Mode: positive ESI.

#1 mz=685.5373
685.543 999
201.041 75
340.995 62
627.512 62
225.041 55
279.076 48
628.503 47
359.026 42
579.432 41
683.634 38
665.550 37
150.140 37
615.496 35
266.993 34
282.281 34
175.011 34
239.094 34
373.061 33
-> Best ion formula, uncertain: C41H74NaO6+. This spectrum alone may not be enough to confirm it. Observed at 10.8 min.

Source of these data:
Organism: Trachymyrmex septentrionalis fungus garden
Acquired on: maXis
Preparation in this study: Fungus garden extracted with DCM:MeOH 2:1; UPLC on Kinetex 1.7 um C18 column (50x2.1 mm) with maXis Q-TOF (Bruker) ESI MS/MS.
Sample metadata: material: fungus garden; method: C18 UHPLC, maXis Q-TOF ESI; extract: DCM:MeOH 2:1
Data set: 20180213 NSF FGA metadata MassIVE
MassIVE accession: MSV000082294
